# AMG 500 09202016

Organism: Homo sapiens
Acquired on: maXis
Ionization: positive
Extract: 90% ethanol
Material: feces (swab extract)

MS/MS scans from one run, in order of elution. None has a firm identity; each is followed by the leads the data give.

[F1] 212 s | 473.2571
peaks = {80.0516: 5, 95.0855: (10, "C7H11+"), 105.0701: (6, "C8H9+"), 109.1011: (4, "C8H13+"), 121.1006: (5, "C9H13+"), 133.1010: (8, "C10H13+"), 145.1074: 4, 147.1176: (8, "C11H15+"), 161.1315: 10, 163.1512: 5, 174.1844: 4, 175.1499: 5, 195.1423: 8, 233.1544: (5, "C15H21O2+"), 275.1982: 5, 339.2727: (6, "C21H39OS+"), 357.2817: (100, "C21H41O2S+"), 358.2826: 21, 359.2881: 5, 414.3429: 5, 424.3172: 4, 452.3190: 13, 453.3228: 6, 470.2144: 4, 470.3279: 19, 471.2173: 5, 471.2632: 4, 471.3426: 6}
ID: Ion C24H41O7S+, likely [M+H]+ of C24H40O7S; structure open. Likely class: Steroids and steroid derivatives. Estimated probability 0.78.

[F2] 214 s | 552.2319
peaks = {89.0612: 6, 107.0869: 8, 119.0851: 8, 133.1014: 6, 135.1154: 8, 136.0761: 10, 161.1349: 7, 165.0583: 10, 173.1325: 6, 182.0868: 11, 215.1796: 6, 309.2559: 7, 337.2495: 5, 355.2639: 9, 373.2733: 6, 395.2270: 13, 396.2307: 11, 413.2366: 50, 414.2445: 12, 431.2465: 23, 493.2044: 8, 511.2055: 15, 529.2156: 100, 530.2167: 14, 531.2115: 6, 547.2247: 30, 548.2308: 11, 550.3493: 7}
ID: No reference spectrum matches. No formula scored well. Small ions: 173.1325 C13H17+, 136.0761 C8H10NO+, 133.1014 C10H13+, 119.0851 C9H11+.

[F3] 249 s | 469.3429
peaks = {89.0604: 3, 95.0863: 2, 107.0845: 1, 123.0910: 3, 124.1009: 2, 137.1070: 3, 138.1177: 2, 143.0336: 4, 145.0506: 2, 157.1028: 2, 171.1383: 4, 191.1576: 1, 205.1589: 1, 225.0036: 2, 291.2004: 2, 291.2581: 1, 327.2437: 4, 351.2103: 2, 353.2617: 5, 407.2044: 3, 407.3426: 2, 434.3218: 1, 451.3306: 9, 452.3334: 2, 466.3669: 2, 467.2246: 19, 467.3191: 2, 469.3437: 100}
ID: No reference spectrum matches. No formula scored well. Mass differences fit H2O to 451.3306. Small ions: 171.1383 C10H19O2+, 137.1070 C8H13N2+, 123.0910 C7H11N2+, 95.0863 C7H11+, 89.0604 C4H9O2+.
